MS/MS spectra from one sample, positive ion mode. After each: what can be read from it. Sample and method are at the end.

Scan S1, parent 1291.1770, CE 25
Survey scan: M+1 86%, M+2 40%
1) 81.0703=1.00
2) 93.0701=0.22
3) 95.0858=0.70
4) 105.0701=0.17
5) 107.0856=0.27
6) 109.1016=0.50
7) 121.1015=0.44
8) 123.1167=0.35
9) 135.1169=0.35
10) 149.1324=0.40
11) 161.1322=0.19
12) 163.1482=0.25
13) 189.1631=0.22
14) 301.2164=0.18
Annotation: By mass alone: 163.1482 C12H19+, 161.1322 C12H17+, 149.1324 C11H17+, 135.1169 C10H15+, 123.1167 C9H15+, 121.1015 C9H13+, 109.1016 C8H13+, 107.0856 C8H11+, 105.0701 C8H9+, 95.0858 C7H11+, 93.0701 C7H9+, 81.0703 C6H9+. No formula scored well. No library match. It comes off at 1103 s.

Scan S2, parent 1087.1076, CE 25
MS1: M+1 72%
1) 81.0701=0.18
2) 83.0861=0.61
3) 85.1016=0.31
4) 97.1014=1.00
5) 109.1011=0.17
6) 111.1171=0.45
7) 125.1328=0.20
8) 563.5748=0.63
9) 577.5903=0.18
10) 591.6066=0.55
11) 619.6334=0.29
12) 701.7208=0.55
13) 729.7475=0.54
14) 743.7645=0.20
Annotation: By mass alone: 125.1328 C9H17+, 111.1171 C8H15+, 109.1011 C8H13+, 97.1014 C7H13+, 85.1016 C6H13+, 83.0861 C6H11+, 81.0701 C6H9+. No formula scored well. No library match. It comes off at 1142 s.

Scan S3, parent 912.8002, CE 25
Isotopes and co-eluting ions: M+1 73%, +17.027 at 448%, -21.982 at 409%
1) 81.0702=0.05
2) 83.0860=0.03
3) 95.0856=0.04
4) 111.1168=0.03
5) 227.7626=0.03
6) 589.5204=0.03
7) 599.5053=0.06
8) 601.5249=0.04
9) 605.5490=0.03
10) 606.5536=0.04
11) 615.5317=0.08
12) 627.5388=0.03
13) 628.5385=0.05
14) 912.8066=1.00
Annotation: Ion formula C58H106NO6+; adduct and structure open. Class: Glycerolipids. It comes off at 1111 s.
Annotated peaks: 81.0702 C6H9+ | 83.0860 C6H11+ | 95.0856 C7H11+ | 111.1168 C8H15+ | 589.5204 C38H69O4+ | 599.5053 C39H67O4+ | 605.5490 C39H73O4+ | 912.8066 precursor

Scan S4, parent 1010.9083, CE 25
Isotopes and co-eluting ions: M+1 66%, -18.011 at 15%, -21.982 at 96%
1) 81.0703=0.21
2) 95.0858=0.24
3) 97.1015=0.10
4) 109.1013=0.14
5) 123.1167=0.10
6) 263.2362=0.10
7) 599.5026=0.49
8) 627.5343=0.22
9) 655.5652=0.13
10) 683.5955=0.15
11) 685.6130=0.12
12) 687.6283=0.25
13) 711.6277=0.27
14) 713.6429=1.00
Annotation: Best ion formula, uncertain: C63H121NNaO6+. Another ion of the same compound would help confirm this. It comes off at 1044 s.
Annotated peaks: 81.0703 C6H9+ | 95.0858 C7H11+ | 97.1015 C7H13+ | 109.1013 C8H13+ | 123.1167 C9H15+ | 263.2362 C18H31O+ | 599.5026 C37H68NaO4+ | 627.5343 C39H72NaO4+ | 655.5652 C41H76NaO4+ | 683.5955 C43H80NaO4+ | 711.6277 C45H84NaO4+

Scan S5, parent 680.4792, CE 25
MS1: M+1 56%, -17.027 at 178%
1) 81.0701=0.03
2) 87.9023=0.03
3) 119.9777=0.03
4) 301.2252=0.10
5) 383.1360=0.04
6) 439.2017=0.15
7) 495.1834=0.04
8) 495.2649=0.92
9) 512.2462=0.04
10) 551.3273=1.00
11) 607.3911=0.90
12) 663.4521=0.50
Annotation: [M+NH4]+ of C42H63O4P; probably Tris(2,4-di-tert-butylphenyl)phosphate, CC(C)(C)c1ccc(OP(=O)(Oc2ccc(C(C)(C)C)cc2C(C)(C)C)Oc2ccc(C(C)(C)C)cc2C(C)(C)C)c(C(C)(C)C)c1 or a near isomer. Class: Organic phosphoric acids and derivatives. It comes off at 1026 s.
Annotated peaks: 495.2649 C30H40O4P+ | 551.3273 C34H48O4P+ | 607.3911 C38H56O4P+ | 663.4521 C42H64O4P+
Possible structures for C42H63O4P [M+NH4]+ (probability): 36% Tris(2,4-di-tert-butylphenyl)phosphate, CC(C)(C)c1ccc(OP(=O)(Oc2ccc(C(C)(C)C)cc2C(C)(C)C)Oc2ccc(C(C)(C)C)cc2C(C)(C)C)c(C(C)(C)C)c1 | 4% tris(3,5-ditert-butylphenyl) phosphate, CC(C)(C)c1cc(OP(=O)(Oc2cc(C(C)(C)C)cc(C(C)(C)C)c2)Oc2cc(C(C)(C)C)cc(C(C)(C)C)c2)cc(C(C)(C)C)c1 | 60% other

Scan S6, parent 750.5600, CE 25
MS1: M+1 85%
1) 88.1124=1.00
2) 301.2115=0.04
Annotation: By mass alone: 88.1124 C5H14N+. Tentative formulas, best first: C42H76N3O8+, score 0.10. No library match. It comes off at 1170 s.

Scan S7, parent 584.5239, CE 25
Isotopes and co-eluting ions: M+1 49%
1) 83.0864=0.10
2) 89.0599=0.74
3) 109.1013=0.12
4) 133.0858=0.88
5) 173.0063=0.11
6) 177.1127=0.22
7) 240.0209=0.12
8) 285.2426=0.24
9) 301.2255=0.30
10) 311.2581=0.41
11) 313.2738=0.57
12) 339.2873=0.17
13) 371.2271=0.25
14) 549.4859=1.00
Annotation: Best ion formula, uncertain: C35H70NO5+. This spectrum alone may not be enough to confirm it. It comes off at 1198 s.
Annotated peaks: 83.0864 C6H11+ | 109.1013 C8H13+ | 285.2426 C17H33O3+ | 311.2581 C19H35O3+ | 313.2738 C19H37O3+

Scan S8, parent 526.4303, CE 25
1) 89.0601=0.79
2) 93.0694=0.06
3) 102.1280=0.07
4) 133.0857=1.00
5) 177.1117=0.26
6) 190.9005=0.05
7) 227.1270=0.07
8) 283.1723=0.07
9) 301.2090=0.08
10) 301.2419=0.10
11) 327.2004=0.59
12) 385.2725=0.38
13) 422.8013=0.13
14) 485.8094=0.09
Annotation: By mass alone: 102.1280 C6H16N+, 93.0694 C7H9+, 89.0601 C4H9O2+. No formula scored well. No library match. It comes off at 1125 s.

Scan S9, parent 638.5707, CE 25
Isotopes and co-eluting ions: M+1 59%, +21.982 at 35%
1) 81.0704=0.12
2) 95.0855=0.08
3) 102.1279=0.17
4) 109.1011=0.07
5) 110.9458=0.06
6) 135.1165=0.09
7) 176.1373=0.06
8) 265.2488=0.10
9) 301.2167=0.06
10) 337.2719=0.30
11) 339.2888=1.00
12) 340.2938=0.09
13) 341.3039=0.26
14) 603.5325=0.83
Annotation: Best ion formula, uncertain: C39H76NO5+. This spectrum alone may not be enough to confirm it. It comes off at 1133 s.

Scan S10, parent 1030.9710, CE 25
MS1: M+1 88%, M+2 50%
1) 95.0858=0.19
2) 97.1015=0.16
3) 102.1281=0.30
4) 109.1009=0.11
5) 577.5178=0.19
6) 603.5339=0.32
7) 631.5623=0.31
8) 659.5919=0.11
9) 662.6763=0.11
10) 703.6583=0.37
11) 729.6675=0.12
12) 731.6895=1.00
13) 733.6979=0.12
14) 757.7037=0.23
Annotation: Best ion formula, uncertain: C66H128NO6+. Class: Glycerolipids. It comes off at 1083 s.
Annotated peaks: 95.0858 C7H11+ | 97.1015 C7H13+ | 109.1009 C8H13+ | 577.5178 C37H69O4+ | 603.5339 C39H71O4+ | 703.6583 C46H87O4+ | 729.6675 C47H87NO4+• | 731.6895 C48H91O4+

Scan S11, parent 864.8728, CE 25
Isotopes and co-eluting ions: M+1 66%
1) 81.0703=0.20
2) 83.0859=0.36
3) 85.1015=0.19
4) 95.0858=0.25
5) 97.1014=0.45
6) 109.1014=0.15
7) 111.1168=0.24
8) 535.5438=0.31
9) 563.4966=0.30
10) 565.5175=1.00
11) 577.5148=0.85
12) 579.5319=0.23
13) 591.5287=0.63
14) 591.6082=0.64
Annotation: By mass alone: 111.1168 C8H15+, 109.1014 C8H13+, 97.1014 C7H13+, 95.0858 C7H11+, 85.1015 C6H13+, 83.0859 C6H11+, 81.0703 C6H9+. No formula scored well. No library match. It comes off at 1082 s.

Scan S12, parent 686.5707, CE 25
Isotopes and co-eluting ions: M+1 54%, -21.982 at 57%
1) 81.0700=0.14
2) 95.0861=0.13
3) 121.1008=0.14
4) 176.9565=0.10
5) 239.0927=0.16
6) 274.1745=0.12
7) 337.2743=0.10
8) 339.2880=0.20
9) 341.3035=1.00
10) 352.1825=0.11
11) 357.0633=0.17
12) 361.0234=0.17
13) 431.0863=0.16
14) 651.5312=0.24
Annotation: Best ion formula, uncertain: C43H76NO5+. It comes off at 1083 s.

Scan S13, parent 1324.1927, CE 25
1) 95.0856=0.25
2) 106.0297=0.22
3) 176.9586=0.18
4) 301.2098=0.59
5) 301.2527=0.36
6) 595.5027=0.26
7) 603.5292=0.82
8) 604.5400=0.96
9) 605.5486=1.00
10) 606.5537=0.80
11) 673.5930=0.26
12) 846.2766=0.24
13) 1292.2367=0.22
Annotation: Ion formula C90H156NaO4+; adduct and structure open. Another ion of the same compound would help confirm this. Some main peaks are unassigned, so the spectrum may be mixed. It comes off at 1027 s.

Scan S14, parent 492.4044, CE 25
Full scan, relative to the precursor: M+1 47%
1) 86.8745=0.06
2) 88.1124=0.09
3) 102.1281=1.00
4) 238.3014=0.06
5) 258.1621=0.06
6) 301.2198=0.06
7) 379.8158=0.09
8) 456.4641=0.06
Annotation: By mass alone: 102.1281 C6H16N+, 88.1124 C5H14N+. Tentative formulas, best first: C30H54NO4+, score 0.45. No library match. It comes off at 1093 s.

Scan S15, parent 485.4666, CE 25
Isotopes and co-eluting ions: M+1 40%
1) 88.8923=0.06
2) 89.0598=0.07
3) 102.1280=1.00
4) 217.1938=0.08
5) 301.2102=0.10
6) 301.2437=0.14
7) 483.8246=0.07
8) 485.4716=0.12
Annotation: By mass alone: 102.1280 C6H16N+, 89.0598 C4H9O2+. Tentative formulas, best first: C29H61N2O3+, score 0.11. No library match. It comes off at 1195 s.

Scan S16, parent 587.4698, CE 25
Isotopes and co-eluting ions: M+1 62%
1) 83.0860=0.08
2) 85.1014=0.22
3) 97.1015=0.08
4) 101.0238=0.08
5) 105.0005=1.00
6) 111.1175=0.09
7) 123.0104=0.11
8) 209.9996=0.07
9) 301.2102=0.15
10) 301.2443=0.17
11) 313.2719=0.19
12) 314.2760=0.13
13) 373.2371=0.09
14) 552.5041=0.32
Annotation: By mass alone: 111.1175 C8H15+, 101.0238 C4H5O3+, 97.1015 C7H13+, 85.1014 C6H13+, 83.0860 C6H11+. No formula scored well. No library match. It comes off at 1127 s.

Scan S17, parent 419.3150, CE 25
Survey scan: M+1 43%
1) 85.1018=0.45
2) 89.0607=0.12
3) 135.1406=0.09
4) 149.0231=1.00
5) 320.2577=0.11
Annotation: [M+H]+ of C26H42O4; probably Diisononyl phthalate, CC(C)CCCCCCOC(=O)c1ccccc1C(=O)OCCCCCCC(C)C or a near isomer. Class: Benzene and substituted derivatives. It comes off at 1112 s.
Annotated peaks: 85.1018 C6H13+ | 149.0231 C8H5O3+
Possible structures for C26H42O4 [M+H]+ (probability): 38% Diisononyl phthalate, CC(C)CCCCCCOC(=O)c1ccccc1C(=O)OCCCCCCC(C)C | 10% Dinonyl phthalate, CCCCCCCCCOC(=O)c1ccccc1C(=O)OCCCCCCCCC | 8% Octyl decyl phthalate, CCCCCCCCCCOC(=O)c1ccccc1C(=O)OCCCCCCCC | 4% 2-(16-methylheptadecoxycarbonyl)benzoic acid, CC(C)CCCCCCCCCCCCCCCOC(=O)c1ccccc1C(=O)O | 40% other

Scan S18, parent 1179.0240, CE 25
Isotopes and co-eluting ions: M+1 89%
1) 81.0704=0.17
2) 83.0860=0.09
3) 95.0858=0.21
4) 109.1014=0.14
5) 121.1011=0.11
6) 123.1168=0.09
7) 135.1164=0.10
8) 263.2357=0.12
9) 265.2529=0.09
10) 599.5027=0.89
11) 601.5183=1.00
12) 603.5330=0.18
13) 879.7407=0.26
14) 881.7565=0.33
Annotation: Ion C75H136NO8+, likely [M+NH4]+ of C75H132O8; structure open. Some main peaks are unassigned, so the spectrum may be mixed. It comes off at 1035 s.

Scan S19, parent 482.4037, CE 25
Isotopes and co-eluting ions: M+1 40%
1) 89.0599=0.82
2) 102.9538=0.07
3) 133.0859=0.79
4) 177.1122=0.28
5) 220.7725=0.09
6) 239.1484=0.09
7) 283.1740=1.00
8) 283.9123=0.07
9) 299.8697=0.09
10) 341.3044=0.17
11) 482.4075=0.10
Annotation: Ion C25H56NO7+, likely [M+NH4]+ of C25H52O7; structure open. Class: Organooxygen compounds. It comes off at 1224 s.
Annotated peaks: 239.1484 C10H23O6+ | 482.4075 precursor
Possible structures for C25H52O7 [M+NH4]+ (probability): 27% CCCCCCCCCCCCCOCCOCCOCCOCCOCCOCCO | 8% CCCCCCCCCCCC(C)OCCOCCOCCOCCOCCOCCO (in silico) | 65% other

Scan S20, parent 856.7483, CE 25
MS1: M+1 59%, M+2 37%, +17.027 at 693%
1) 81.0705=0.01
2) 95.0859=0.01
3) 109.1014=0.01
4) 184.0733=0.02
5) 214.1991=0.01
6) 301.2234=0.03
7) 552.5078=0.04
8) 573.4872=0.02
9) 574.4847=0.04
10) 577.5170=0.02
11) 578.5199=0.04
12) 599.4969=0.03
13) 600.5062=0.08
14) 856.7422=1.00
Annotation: By mass alone: 109.1014 C8H13+, 95.0859 C7H11+, 81.0705 C6H9+. No formula scored well. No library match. It comes off at 1066 s.

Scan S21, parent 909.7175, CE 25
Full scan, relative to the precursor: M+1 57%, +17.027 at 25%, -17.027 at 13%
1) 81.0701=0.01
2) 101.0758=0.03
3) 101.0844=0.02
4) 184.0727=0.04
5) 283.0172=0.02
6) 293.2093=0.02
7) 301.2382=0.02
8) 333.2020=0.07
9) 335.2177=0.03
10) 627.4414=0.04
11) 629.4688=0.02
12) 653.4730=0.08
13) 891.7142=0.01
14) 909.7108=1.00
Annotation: By mass alone: 81.0701 C6H9+. No formula scored well. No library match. It comes off at 1253 s.

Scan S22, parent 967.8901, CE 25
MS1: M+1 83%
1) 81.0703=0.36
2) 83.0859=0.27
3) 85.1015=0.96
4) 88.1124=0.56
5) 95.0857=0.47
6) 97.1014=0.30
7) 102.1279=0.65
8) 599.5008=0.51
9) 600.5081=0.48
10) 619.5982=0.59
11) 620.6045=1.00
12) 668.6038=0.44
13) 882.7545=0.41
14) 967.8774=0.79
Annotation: By mass alone: 102.1279 C6H16N+, 97.1014 C7H13+, 95.0857 C7H11+, 88.1124 C5H14N+, 85.1015 C6H13+, 83.0859 C6H11+, 81.0703 C6H9+. No formula scored well. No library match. It comes off at 1047 s.

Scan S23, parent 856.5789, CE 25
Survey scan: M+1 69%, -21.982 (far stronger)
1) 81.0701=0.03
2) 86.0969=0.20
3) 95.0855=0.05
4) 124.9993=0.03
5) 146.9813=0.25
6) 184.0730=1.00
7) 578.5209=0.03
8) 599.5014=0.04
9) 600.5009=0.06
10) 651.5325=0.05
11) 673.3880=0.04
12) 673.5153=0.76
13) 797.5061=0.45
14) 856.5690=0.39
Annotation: Best ion formula, uncertain: C48H84NNaO8P+. Another ion of the same compound would help confirm this. It comes off at 1254 s.
Annotated peaks: 86.0969 C5H12N+ | 95.0855 C7H11+ | 146.9813 C2H5NaO4P+ | 600.5009 C38H66NO4+

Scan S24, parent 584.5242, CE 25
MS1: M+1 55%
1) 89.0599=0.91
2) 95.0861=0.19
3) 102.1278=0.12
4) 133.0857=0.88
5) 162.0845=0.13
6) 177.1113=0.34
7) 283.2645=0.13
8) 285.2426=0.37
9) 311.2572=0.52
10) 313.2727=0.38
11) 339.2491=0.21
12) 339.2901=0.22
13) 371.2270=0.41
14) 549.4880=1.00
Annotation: Best ion formula, uncertain: C35H70NO5+. This spectrum alone may not be enough to confirm it. It comes off at 1104 s.
Annotated peaks: 95.0861 C7H11+ | 283.2645 C18H35O2+ | 285.2426 C17H33O3+ | 311.2572 C19H35O3+ | 339.2901 C21H39O3+ | 549.4880 C35H65O4+

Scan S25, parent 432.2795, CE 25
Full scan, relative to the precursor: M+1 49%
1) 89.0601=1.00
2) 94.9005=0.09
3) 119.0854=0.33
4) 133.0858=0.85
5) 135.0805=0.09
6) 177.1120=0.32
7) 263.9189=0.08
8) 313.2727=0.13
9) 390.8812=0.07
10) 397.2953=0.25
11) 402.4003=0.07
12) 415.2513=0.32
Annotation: By mass alone: 135.0805 C9H11O+, 119.0854 C9H11+, 89.0601 C4H9O2+. No formula scored well. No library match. It comes off at 1214 s.

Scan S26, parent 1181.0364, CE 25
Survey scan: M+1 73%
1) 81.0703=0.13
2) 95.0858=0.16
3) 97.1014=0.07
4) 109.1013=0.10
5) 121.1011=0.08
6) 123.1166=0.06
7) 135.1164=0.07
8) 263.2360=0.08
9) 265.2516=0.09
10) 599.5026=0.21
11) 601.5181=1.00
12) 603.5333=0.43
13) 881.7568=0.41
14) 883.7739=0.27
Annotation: Ion C75H138NO8+, likely [M+NH4]+ of C75H134O8; structure open. Some main peaks are unassigned, so the spectrum may be mixed. It comes off at 1044 s.

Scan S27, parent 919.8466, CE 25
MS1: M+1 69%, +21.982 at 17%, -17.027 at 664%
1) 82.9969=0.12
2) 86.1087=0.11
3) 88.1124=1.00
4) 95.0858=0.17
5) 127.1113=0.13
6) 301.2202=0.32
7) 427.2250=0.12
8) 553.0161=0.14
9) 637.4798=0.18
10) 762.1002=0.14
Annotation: By mass alone: 95.0858 C7H11+, 88.1124 C5H14N+. No formula scored well. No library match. It comes off at 1231 s.

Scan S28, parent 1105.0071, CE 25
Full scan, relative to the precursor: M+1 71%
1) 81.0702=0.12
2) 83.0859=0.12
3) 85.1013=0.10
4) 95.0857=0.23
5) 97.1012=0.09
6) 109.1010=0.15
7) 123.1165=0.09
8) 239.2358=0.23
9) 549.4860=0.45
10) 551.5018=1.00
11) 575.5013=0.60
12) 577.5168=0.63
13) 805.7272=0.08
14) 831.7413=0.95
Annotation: Ion formula C69H134NO8+; adduct and structure open. Some main peaks are unassigned, so the spectrum may be mixed. It comes off at 1054 s.

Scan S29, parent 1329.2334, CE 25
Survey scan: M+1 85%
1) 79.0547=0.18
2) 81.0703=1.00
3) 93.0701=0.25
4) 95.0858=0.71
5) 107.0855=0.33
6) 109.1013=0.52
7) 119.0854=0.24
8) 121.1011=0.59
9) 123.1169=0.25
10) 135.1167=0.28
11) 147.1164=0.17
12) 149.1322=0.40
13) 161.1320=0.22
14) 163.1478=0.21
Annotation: By mass alone: 163.1478 C12H19+, 149.1322 C11H17+, 147.1164 C11H15+, 135.1167 C10H15+, 123.1169 C9H15+, 121.1011 C9H13+, 119.0854 C9H11+, 109.1013 C8H13+, 107.0855 C8H11+, 95.0858 C7H11+, 93.0701 C7H9+, 81.0703 C6H9+, 79.0547 C6H7+. No formula scored well. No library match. It comes off at 1094 s.

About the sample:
Organism or sample type: Mus musculus
Instrument: Thermo Q Exactive Plus Orbitrap
Material: liver
Time: 3 h NAC
Treatment: 24 h fasting then N-acetylcysteine
Method: positive mode, reversed phase C18
Genotype: wild type
Sample: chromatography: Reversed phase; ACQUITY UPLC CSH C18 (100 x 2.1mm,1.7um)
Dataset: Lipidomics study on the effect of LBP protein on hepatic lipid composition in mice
